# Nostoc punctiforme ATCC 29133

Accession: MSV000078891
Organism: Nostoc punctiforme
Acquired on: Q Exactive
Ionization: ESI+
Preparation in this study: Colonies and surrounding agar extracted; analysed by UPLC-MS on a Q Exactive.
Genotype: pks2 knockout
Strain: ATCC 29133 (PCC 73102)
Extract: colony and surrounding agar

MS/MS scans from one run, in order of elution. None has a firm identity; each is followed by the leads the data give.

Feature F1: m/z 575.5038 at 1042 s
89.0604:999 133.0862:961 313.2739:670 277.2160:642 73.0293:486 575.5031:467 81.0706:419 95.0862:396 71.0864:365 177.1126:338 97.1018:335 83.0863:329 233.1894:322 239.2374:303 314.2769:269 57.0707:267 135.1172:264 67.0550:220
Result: Ion formula probably C37H67O4+. This scan alone may not settle the call. Confidence 0.79.
Peak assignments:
  57.0707: C4H9+
  67.0550: C5H7+
  71.0864: C5H11+
  73.0293: C3H5O2+
  81.0706: C6H9+
  83.0863: C6H11+
  95.0862: C7H11+
  97.1018: C7H13+
  135.1172: C10H15+
  239.2374: C16H31O+
  277.2160: C18H29O2+
  313.2739: C19H37O3+
  575.5031: precursor

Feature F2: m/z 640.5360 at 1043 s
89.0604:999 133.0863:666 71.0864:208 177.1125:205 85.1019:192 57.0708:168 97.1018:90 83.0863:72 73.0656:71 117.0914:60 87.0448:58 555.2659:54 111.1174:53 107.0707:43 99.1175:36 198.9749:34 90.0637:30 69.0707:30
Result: Tentatively CCCCCCCCCCCCCCCCCCOCCOCCOCCOCCOCCOCCOCCOCCO or a related isomer (C34H70O9, [M+NH4]+). Class: Organooxygen compounds. Confidence 0.61.
Peak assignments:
  57.0708: C4H9+
  71.0864: C5H11+
  73.0656: C4H9O+
  83.0863: C6H11+
  85.1019: C6H13+
  87.0448: C4H7O2+
  97.1018: C7H13+
  107.0707: C4H11O3+
  111.1174: C8H15+
  117.0914: C6H13O2+
Structure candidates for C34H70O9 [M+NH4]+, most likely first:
  CCCCCCCCCCCCCCCCCCOCCOCCOCCOCCOCCOCCOCCOCCO: 0.61
  none of these: 0.39

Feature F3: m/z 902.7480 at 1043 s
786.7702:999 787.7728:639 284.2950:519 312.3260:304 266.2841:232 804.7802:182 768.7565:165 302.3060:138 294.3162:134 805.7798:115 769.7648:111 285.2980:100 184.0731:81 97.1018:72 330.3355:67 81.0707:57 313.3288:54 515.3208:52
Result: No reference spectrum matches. No confident formula. By mass alone: 97.1018 C7H13+, 81.0707 C6H9+.

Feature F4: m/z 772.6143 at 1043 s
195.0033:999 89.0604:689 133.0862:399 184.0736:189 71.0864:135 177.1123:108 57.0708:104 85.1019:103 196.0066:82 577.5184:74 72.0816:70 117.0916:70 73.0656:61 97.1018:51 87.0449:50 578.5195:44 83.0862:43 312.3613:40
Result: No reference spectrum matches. No confident formula. By mass alone: 97.1018 C7H13+, 89.0604 C4H9O2+, 87.0449 C4H7O2+, 85.1019 C6H13+, 73.0656 C4H9O+, 72.0816 C4H10N+, 71.0864 C5H11+, 57.0708 C4H9+. Commonly read as 89.0604 (polyethylene glycol unit), though other structures fit.

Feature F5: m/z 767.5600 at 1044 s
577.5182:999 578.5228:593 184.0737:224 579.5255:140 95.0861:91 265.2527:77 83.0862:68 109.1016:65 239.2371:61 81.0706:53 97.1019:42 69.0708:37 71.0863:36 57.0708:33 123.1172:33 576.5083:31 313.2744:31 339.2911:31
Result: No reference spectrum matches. No confident formula. By mass alone: 109.1016 C8H13+, 95.0861 C7H11+, 83.0862 C6H11+, 81.0706 C6H9+.

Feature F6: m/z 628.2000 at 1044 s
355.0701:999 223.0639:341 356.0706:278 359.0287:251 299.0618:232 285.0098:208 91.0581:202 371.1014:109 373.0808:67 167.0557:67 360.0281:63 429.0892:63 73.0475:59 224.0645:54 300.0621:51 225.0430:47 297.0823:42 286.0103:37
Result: Reads as siloxane background ion. Confidence 0.95.

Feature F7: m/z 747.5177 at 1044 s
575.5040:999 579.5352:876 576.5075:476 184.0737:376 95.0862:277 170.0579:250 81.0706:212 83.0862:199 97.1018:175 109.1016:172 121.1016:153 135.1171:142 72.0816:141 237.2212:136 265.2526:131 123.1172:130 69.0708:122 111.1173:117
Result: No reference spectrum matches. No confident formula. By mass alone: 135.1171 C10H15+, 123.1172 C9H15+, 121.1016 C9H13+, 111.1173 C8H15+, 109.1016 C8H13+, 97.1018 C7H13+, 95.0862 C7H11+, 83.0862 C6H11+, 81.0706 C6H9+, 72.0816 C4H10N+, 69.0708 C5H9+.

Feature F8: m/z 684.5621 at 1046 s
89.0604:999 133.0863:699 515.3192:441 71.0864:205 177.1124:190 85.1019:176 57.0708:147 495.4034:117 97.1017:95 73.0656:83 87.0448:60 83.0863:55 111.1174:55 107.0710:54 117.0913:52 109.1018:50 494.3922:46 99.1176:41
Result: Tentatively CCCCCCCCCCCCCCCCCCOCCOCCOCCOCCOCCOCCOCCOCCOCCO or a related isomer (C36H74O10, [M+NH4]+). Class: Organooxygen compounds. Confidence 0.53.
Peak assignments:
  57.0708: C4H9+
  71.0864: C5H11+
  73.0656: C4H9O+
  83.0863: C6H11+
  85.1019: C6H13+
  87.0448: C4H7O2+
  97.1017: C7H13+
  99.1176: C7H15+
  107.0710: C4H11O3+
  109.1018: C8H13+
  111.1174: C8H15+
  117.0913: C6H13O2+
Structure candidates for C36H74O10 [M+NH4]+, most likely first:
  CCCCCCCCCCCCCCCCCCOCCOCCOCCOCCOCCOCCOCCOCCOCCO: 0.53
  none of these: 0.47

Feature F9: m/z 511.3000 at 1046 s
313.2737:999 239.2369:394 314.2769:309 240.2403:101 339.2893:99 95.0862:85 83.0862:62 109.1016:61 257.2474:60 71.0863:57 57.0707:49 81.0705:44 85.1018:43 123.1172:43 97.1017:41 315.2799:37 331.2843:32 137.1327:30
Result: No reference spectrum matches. No confident formula. By mass alone: 109.1016 C8H13+, 95.0862 C7H11+, 83.0862 C6H11+, 71.0863 C5H11+.

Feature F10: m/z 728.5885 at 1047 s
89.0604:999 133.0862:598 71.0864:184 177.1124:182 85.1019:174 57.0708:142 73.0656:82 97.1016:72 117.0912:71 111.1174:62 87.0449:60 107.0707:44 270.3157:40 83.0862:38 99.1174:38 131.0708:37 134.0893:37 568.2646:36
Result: Tentatively CCCCCCCCCCCCCCCCCCOCCOCCOCCOCCOCCOCCOCCOCCOCCOCCO or a related isomer (C38H78O11, [M+NH4]+). Class: Organooxygen compounds. Confidence 0.52.
Peak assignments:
  57.0708: C4H9+
  71.0864: C5H11+
  73.0656: C4H9O+
  85.1019: C6H13+
  87.0449: C4H7O2+
  97.1016: C7H13+
  107.0707: C4H11O3+
  111.1174: C8H15+
  117.0912: C6H13O2+
  270.3157: C18H40N+
Structure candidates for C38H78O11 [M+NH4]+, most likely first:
  CCCCCCCCCCCCCCCCCCOCCOCCOCCOCCOCCOCCOCCOCCOCCOCCO: 0.52
  none of these: 0.48

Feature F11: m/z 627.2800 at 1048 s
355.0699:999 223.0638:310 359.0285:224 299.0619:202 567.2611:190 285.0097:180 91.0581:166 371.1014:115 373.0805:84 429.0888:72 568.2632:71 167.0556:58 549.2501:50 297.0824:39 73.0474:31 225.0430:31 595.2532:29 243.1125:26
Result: Reads as siloxane background ion. Confidence 0.95.

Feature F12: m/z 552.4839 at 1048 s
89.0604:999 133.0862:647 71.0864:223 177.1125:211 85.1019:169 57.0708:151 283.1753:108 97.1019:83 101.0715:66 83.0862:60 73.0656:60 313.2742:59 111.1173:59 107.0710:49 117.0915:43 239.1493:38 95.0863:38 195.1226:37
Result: Tentatively CCCCCCCCCCCCCCCCCCOCCOCCOCCOCCOCCOCCO or a related isomer (C30H62O7, [M+NH4]+). Class: Organooxygen compounds. Confidence 0.54.
Peak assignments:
  57.0708: C4H9+
  71.0864: C5H11+
  73.0656: C4H9O+
  83.0862: C6H11+
  85.1019: C6H13+
  97.1019: C7H13+
  107.0710: C4H11O3+
  111.1173: C8H15+
  117.0915: C6H13O2+
  283.1753: C12H27O7+
Structure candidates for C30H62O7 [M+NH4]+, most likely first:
  CCCCCCCCCCCCCCCCCCOCCOCCOCCOCCOCCOCCO: 0.54
  none of these: 0.46

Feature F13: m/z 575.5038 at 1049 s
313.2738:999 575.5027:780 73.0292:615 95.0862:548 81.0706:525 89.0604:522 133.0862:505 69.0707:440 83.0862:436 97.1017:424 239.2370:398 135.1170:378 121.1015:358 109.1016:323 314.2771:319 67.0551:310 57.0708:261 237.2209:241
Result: Ion formula probably C37H67O4+. Confidence 0.82.
Peak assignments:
  57.0708: C4H9+
  67.0551: C5H7+
  69.0707: C5H9+
  73.0292: C3H5O2+
  81.0706: C6H9+
  83.0862: C6H11+
  95.0862: C7H11+
  97.1017: C7H13+
  109.1016: C8H13+
  121.1015: C9H13+
  135.1170: C10H15+
  237.2209: C16H29O+
  239.2370: C16H31O+
  313.2738: C19H37O3+
  575.5027: precursor

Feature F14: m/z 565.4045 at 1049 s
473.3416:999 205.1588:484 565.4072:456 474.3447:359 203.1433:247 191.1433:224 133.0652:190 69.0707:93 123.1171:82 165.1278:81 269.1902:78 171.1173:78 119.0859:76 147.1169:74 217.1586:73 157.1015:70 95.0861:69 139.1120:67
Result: [M+H]+ of C40H52O2; probably Canthaxanthin (Euglenanone), CC(C=CC=C(C)C=CC1=C(C)C(=O)CCC1(C)C)=CC=CC=C(C)C=CC=C(C)C=CC1=C(C)C(=O)CCC1(C)C or a near isomer. Confidence 0.74.
Peak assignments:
  69.0707: C5H9+
  95.0861: C7H11+
  119.0859: C9H11+
  123.1171: C9H15+
  133.0652: C9H9O+
  139.1120: C9H15O+
  147.1169: C11H15+
  157.1015: C12H13+
  165.1278: C11H17O+
  171.1173: C13H15+
  191.1433: C13H19O+
  203.1433: C14H19O+
  205.1588: C14H21O+
  217.1586: C15H21O+
  269.1902: C19H25O+
  473.3416: C33H45O2+ loss of C7H8
  565.4072: precursor
Structure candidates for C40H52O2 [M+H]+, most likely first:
  Canthaxanthin (Euglenanone), CC(C=CC=C(C)C=CC1=C(C)C(=O)CCC1(C)C)=CC=CC=C(C)C=CC=C(C)C=CC1=C(C)C(=O)CCC1(C)C: 0.22
  CC(C=CC=C(C)C=CC1=CC(=O)C(C)CC1(C)C)=CC=CC=C(C)C=CC=C(C)C=CC1=C(C)C(=O)CCC1(C)C: 0.05
  none of these: 0.73

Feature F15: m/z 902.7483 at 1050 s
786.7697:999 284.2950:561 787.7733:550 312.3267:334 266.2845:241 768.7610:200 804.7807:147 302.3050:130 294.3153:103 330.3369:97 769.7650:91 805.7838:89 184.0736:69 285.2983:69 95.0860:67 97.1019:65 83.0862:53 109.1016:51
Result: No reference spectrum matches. No confident formula. By mass alone: 109.1016 C8H13+, 97.1019 C7H13+, 95.0860 C7H11+, 83.0862 C6H11+.

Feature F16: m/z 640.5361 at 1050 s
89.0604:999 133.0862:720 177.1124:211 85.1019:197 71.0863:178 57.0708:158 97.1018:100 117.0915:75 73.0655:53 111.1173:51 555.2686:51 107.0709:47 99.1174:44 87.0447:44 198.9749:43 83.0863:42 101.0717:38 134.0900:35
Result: Tentatively CCCCCCCCCCCCCCCCCCOCCOCCOCCOCCOCCOCCOCCOCCO or a related isomer (C34H70O9, [M+NH4]+). Class: Organooxygen compounds. This scan alone may not settle the call. Confidence 0.55.
Peak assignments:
  57.0708: C4H9+
  71.0863: C5H11+
  73.0655: C4H9O+
  83.0863: C6H11+
  85.1019: C6H13+
  87.0447: C4H7O2+
  97.1018: C7H13+
  99.1174: C7H15+
  107.0709: C4H11O3+
  111.1173: C8H15+
  117.0915: C6H13O2+
Structure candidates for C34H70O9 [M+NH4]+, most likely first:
  CCCCCCCCCCCCCCCCCCOCCOCCOCCOCCOCCOCCOCCOCCO: 0.55
  none of these: 0.45

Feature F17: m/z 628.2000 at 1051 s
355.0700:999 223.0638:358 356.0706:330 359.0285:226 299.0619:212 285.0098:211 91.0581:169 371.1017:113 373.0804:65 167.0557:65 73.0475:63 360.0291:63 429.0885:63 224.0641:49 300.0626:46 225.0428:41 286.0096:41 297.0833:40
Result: Reads as siloxane background ion. Confidence 0.95.

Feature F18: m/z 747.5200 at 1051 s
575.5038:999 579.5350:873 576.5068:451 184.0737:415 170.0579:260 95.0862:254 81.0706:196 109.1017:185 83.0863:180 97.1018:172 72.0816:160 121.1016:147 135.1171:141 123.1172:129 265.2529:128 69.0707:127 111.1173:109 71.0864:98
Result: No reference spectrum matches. No confident formula. By mass alone: 135.1171 C10H15+, 123.1172 C9H15+, 121.1016 C9H13+, 111.1173 C8H15+, 109.1017 C8H13+, 97.1018 C7H13+, 95.0862 C7H11+, 83.0863 C6H11+, 81.0706 C6H9+, 72.0816 C4H10N+, 71.0864 C5H11+, 69.0707 C5H9+.

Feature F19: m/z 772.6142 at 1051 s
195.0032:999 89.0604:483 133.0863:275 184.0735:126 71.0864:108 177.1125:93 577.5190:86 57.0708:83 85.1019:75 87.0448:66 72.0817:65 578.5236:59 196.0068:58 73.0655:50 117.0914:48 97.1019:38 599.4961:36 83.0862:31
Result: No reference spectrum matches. No confident formula. By mass alone: 89.0604 C4H9O2+, 87.0448 C4H7O2+, 85.1019 C6H13+, 72.0817 C4H10N+, 71.0864 C5H11+, 57.0708 C4H9+. Commonly read as 89.0604 (polyethylene glycol unit), though other structures fit.

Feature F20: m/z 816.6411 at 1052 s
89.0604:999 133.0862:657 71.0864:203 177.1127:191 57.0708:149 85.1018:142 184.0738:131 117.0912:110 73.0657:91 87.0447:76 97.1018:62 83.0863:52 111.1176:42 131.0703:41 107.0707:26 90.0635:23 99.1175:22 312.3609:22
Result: Ion C42H90NO13+, likely [M+NH4]+ of C42H86O13; structure open. Confidence 0.97.
Peak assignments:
  57.0708: C4H9+
  71.0864: C5H11+
  73.0657: C4H9O+
  83.0863: C6H11+
  85.1018: C6H13+
  87.0447: C4H7O2+
  89.0604: C4H9O2+
  97.1018: C7H13+
  111.1176: C8H15+
  117.0912: C6H13O2+
  131.0703: C6H11O3+
  133.0862: C6H13O3+
  177.1127: C8H17O4+
  184.0738: C9H12O4+•
Structure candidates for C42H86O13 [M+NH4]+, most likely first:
  CCCCCCCCCCCCCCCCCCOCCOCCOCCOCCOCCOCCOCCOCCOCCOCCOCCOCCO: 0.30
  none of these: 0.70

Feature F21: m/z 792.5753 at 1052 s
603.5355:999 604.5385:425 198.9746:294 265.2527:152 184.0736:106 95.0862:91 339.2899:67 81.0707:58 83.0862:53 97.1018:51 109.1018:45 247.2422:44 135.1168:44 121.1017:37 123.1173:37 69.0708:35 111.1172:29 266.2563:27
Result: Ion formula probably C42H83NO10P+. Confidence 0.89.
Peak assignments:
  81.0707: C6H9+
  83.0862: C6H11+
  95.0862: C7H11+
  97.1018: C7H13+
  109.1018: C8H13+
  135.1168: C10H15+
  184.0736: C5H15NO4P+
  247.2422: C18H31+
  265.2527: C18H33O+
  339.2899: C21H39O3+
  603.5355: C39H71O4+

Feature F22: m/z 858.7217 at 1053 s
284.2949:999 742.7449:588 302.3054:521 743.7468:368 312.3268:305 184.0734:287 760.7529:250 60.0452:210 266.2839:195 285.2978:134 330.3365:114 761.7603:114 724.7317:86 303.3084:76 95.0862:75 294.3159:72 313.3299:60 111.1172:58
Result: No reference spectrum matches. No confident formula. Mass differences fit H3PO4 to 760.7529. By mass alone: 111.1172 C8H15+, 95.0862 C7H11+, 60.0452 C2H6NO+.

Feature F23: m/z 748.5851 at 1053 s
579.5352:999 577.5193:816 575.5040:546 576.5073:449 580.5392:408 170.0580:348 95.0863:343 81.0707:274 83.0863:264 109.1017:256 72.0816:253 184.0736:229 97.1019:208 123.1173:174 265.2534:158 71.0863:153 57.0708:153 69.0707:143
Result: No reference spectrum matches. No confident formula. By mass alone: 123.1173 C9H15+, 109.1017 C8H13+, 97.1019 C7H13+, 95.0863 C7H11+, 83.0863 C6H11+, 81.0707 C6H9+, 72.0816 C4H10N+, 71.0863 C5H11+, 69.0707 C5H9+, 57.0708 C4H9+.

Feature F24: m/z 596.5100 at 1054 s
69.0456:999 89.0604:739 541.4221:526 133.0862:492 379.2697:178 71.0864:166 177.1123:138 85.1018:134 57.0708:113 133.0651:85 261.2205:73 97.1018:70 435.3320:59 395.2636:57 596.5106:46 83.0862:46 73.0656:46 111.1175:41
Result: Ion formula C32H70NO8+; adduct and structure open. Class: Organooxygen compounds. Confidence 0.98.
Peak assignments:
  57.0708: C4H9+
  71.0864: C5H11+
  73.0656: C4H9O+
  83.0862: C6H11+
  85.1018: C6H13+
  97.1018: C7H13+
  111.1175: C8H15+
  133.0651: C9H9O+
  596.5106: precursor

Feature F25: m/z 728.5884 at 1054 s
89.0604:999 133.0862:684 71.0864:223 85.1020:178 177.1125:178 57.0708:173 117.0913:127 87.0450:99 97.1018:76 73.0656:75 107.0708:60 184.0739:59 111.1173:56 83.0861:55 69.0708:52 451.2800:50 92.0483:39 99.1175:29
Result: Tentatively CCCCCCCCCCCCCCCCCCOCCOCCOCCOCCOCCOCCOCCOCCOCCOCCO or a related isomer (C38H78O11, [M+NH4]+). Class: Organooxygen compounds. Confidence 0.68.
Peak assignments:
  57.0708: C4H9+
  69.0708: C5H9+
  71.0864: C5H11+
  73.0656: C4H9O+
  83.0861: C6H11+
  85.1020: C6H13+
  87.0450: C4H7O2+
  97.1018: C7H13+
  107.0708: C4H11O3+
  111.1173: C8H15+
  117.0913: C6H13O2+
Structure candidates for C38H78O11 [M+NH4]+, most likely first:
  CCCCCCCCCCCCCCCCCCOCCOCCOCCOCCOCCOCCOCCOCCOCCOCCO: 0.68
  none of these: 0.32
